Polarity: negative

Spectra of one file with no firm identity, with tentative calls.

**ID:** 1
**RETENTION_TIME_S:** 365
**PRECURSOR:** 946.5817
428.2520: 6
427.2488: 100 C26H35O5-
397.2017: 6 C24H29O5-
353.2116: 5 C23H29O3-
351.2324: 3
339.2348: 2
313.2175: 4 C21H29O2-
END
A weak lead: PS 44:8, C50H82NO10P, [M+CH3COO]-.

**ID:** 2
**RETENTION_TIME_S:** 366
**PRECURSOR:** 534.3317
499.3577: 5
498.3548: 100 C26H48N3O6-
242.1873: 22 C12H24N3O2-
229.1554: 5 C11H21N2O3-
202.0788: 8
185.1659: 17 C10H21N2O-
130.0874: 35 C6H12NO2-
72.0455: 4 C3H6NO-
END
Ion C26H49ClN3O6-, likely [M+Cl]- of C26H49N3O6; structure open. Another ion of the same compound would help confirm this.

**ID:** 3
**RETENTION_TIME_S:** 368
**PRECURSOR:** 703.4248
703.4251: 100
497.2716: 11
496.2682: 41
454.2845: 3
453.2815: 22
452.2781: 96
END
No confident formula. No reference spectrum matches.

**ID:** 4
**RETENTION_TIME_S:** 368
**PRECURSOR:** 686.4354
484.2780: 78 C22H38N5O7-
470.2619: 100 C21H36N5O7-
228.1718: 31 C11H22N3O2-
202.0788: 59
END
Best ion formula, uncertain: C33H60N5O10-. Another ion of the same compound would help confirm this.

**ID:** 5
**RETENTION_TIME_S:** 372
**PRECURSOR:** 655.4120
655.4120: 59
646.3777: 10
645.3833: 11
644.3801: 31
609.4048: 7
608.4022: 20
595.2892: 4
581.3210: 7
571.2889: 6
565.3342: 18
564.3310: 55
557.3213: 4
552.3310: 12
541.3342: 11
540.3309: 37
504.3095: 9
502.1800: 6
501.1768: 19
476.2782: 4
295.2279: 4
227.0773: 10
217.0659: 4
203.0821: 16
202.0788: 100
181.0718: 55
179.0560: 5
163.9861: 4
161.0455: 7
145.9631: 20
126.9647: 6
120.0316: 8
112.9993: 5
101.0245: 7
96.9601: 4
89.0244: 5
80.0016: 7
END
The ion is C32H56N5O9-. The selected precursor is its M+1 isotope peak.

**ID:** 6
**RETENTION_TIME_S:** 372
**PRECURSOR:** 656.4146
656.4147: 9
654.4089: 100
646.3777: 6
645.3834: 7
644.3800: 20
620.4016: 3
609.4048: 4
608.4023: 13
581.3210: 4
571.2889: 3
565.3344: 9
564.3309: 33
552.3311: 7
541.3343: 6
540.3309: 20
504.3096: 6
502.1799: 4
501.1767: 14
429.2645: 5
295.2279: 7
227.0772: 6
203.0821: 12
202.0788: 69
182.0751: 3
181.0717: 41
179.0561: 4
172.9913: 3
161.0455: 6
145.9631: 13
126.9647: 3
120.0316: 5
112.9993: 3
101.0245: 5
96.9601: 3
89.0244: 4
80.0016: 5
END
Best ion formula, uncertain: C32H56N5O9-. The selected precursor is its M+2 isotope peak.

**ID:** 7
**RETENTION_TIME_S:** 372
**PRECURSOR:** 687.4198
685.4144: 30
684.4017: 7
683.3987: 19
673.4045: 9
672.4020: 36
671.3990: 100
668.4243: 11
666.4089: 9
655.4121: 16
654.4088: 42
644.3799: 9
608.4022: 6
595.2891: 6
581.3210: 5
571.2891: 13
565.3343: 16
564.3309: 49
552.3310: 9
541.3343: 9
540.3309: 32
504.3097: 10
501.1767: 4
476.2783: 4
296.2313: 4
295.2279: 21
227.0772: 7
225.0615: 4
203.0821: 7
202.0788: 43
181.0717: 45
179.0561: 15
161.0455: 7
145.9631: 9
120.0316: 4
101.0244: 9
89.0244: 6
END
Small ions: 161.0455 C6H9O5-, 101.0244 C4H5O3-, 89.0244 C3H5O3-. No confident formula. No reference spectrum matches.

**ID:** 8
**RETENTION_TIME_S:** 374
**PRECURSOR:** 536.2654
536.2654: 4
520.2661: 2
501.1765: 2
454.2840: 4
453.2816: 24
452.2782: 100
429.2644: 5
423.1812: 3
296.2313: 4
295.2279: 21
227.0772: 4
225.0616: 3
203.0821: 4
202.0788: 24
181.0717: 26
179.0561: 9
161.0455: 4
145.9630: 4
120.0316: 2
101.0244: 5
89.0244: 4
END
The ion is C31H38NO7-. This scan alone may not settle the call.

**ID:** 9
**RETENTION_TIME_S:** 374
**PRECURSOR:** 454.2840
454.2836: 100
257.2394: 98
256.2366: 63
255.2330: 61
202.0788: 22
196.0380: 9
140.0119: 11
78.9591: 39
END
Best ion formula, uncertain: C21H43NO7P-. The selected precursor is its M+2 isotope peak.

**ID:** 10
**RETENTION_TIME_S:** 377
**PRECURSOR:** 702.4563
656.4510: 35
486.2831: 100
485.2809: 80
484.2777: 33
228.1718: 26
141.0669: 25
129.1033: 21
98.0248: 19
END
Best ion formula, uncertain: C34H62N5O10-. The selected precursor is its M+2 isotope peak.

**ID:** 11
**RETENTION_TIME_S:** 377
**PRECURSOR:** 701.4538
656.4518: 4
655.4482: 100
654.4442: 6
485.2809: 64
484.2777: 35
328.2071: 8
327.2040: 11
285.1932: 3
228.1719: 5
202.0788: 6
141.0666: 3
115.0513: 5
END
The ion is C34H62N5O10-. The selected precursor is its M+1 isotope peak.

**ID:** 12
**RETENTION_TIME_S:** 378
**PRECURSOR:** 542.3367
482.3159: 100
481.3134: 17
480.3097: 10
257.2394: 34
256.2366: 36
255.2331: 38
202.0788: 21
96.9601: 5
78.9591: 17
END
Best ion formula, uncertain: C25H51NO9P-. The selected precursor is its M+2 isotope peak.

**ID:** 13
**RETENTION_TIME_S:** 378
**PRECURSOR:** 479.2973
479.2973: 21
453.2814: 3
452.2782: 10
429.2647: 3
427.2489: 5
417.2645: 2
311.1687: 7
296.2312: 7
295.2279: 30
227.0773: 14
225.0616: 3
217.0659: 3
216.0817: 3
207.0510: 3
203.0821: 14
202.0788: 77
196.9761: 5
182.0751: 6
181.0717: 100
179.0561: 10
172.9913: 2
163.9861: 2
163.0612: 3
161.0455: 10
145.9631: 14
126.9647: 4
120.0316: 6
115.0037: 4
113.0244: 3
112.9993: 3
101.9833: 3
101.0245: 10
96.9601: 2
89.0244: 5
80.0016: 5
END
The ion is C23H45NO7P-. The selected precursor is its M+1 isotope peak.

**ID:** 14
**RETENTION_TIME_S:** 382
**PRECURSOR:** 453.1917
384.1211: 100 C21H20O7-•
325.1078: 45 C19H17O5-
END
Best ion formula, uncertain: C26H29O7-.

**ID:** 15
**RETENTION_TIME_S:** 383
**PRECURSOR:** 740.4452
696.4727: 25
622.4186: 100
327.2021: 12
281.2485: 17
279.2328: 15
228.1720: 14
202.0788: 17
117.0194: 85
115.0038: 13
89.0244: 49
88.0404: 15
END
Small ions: 117.0194 C4H5O4-, 115.0038 C4H3O4-, 89.0244 C3H5O3-, 88.0404 C3H6NO2-. No confident formula. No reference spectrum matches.

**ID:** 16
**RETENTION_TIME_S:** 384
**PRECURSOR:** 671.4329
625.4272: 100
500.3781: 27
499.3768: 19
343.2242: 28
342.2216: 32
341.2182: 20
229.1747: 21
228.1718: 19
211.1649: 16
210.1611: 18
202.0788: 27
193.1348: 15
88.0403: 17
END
Neutral losses: CH2O2 to 625.4272. Small ions: 88.0403 C3H6NO2-. No confident formula. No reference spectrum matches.
